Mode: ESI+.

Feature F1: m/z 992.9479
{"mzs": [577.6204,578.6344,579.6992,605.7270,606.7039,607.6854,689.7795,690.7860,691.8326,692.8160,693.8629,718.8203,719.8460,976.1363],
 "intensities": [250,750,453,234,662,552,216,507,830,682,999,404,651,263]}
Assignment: Ion formula probably C63H124NO6+. The selected precursor is its M+2 isotope peak. It comes off at 74.4 min.

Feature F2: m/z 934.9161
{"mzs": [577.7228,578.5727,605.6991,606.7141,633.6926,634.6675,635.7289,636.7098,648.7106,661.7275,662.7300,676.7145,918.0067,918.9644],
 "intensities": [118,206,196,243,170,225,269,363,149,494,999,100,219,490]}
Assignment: Ion formula probably C60H120NO5+. This scan alone may not settle the call. It comes off at 74.4 min.

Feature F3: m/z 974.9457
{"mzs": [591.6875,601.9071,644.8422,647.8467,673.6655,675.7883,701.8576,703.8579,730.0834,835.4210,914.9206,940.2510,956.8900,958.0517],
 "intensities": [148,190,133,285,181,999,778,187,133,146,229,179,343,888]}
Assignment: Ion formula probably C63H124NO5+. This scan alone may not settle the call. It comes off at 74.5 min.

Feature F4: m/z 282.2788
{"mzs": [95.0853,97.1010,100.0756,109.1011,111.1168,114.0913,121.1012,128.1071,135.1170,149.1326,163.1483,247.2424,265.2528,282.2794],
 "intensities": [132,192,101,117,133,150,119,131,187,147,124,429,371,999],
 "ann": ["C7H11+ (loss of C11H25NO)","C7H13+ (loss of C11H23NO)","C5H10NO+ (loss of C13H26)","C8H13+ (loss of C10H23NO)","C8H15+ (loss of C10H21NO)","C6H12NO+ (loss of C12H24)","C9H13+ (loss of C9H23NO)","C7H14NO+ (loss of C11H22)","C10H15+ (loss of C8H21NO)","C11H17+ (loss of C7H19NO)","","C18H31+ (loss of H2O + NH3)","C18H33O+ (loss of NH3)","C18H36NO+ (precursor)"]}
Assignment: Tentatively the lipid FA 18:1 amide (C18H35NO, [M+H]+). It comes off at 74.5 min.

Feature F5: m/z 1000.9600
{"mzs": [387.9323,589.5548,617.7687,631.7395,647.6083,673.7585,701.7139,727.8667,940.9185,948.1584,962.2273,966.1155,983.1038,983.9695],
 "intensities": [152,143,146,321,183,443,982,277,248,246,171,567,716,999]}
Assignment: Ion formula probably C65H126NO5+. This scan alone may not settle the call. It comes off at 74.5 min.

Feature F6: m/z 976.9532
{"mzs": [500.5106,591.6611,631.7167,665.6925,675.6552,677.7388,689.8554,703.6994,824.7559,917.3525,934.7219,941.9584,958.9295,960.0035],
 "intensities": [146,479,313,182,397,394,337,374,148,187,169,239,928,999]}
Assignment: Ion formula probably C63H124NO5+. The selected precursor is its M+2 isotope peak. It comes off at 74.6 min.

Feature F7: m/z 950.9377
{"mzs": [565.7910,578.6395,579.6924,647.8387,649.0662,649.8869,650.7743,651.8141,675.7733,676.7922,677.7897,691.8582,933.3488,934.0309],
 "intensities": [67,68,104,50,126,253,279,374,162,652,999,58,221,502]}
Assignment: Ion formula probably C61H122NO5+. The selected precursor is its M+2 isotope peak. It comes off at 74.6 min.

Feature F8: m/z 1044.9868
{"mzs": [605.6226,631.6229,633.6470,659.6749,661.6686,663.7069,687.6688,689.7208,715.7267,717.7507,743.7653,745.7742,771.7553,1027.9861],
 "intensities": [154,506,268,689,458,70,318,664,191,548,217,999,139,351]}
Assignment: Ion formula probably C67H130NO6+. This scan alone may not settle the call. It comes off at 74.7 min.

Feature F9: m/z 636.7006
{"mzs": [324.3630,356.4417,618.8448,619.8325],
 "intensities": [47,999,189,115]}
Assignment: Ion formula probably C43H90NO+. It comes off at 74.8 min.

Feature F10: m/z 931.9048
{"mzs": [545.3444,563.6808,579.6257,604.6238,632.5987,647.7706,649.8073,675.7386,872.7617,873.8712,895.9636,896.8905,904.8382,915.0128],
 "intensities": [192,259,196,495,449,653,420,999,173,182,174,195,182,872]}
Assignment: Ion formula probably C61H119O5+. It comes off at 74.8 min.

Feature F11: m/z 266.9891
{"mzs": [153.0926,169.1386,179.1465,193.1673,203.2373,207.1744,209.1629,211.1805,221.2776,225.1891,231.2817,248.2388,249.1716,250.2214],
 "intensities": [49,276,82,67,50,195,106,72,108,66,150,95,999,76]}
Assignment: Likely inorganic or metal-containing ion. This scan alone may not settle the call. It comes off at 74.9 min.

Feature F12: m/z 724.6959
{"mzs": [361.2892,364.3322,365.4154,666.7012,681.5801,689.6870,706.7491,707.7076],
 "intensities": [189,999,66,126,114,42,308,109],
 "ann": ["C27H37+","","C26H53+","C48H90+•","","","",""]}
Assignment: Likely formula C49H86O2 ([M+NH4]+, ion C49H90NO2+). It comes off at 75.0 min.
Candidates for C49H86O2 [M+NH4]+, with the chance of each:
- CCCCCCCCCCCCCCCCCCCCC(=O)OC1CCC2(C)C(=CCC3C2CCC2(C)C(C(C)C=CC(C)C(C)C)CCC32)C1, p=14%
- CCCCCCCCCCCC=CCCCCCCCC(=O)OC1CCC2(C)C(=CCC3C2CCC2(C)C(C(C)CCC(C)C(C)C)CCC32)C1, p=6%
- not listed, p=80%

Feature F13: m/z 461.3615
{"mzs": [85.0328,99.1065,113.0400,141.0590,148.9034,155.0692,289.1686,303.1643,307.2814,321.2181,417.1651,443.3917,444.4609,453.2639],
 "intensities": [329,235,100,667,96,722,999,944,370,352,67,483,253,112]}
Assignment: Ion formula probably C29H49O4+. This scan alone may not settle the call. Some main peaks are unassigned, so the spectrum may be mixed. It comes off at 75.0 min.

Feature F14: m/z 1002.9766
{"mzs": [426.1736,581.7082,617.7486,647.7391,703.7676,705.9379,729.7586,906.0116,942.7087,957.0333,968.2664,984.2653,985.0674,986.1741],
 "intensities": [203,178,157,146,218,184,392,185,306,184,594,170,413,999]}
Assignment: Ion formula probably C65H128NO5+. This scan alone may not settle the call. It comes off at 75.0 min.

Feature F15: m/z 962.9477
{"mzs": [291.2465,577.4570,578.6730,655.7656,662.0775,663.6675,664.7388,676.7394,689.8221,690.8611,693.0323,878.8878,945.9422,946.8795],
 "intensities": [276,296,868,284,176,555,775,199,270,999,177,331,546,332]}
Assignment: Ion formula probably C62H124NO5+. This scan alone may not settle the call. It comes off at 75.1 min.

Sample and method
Source: Homo sapiens
MS platform: LTQ Orbitrap Velos
Study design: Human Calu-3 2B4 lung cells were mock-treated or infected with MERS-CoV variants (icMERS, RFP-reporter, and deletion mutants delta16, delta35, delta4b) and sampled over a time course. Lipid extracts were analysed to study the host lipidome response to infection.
Sample metadata: method: lipidomics, positive mode; treatment: MERS-CoV expressing RFP infection; time: 0 hours; material: Calu-3 2B4 cells
Data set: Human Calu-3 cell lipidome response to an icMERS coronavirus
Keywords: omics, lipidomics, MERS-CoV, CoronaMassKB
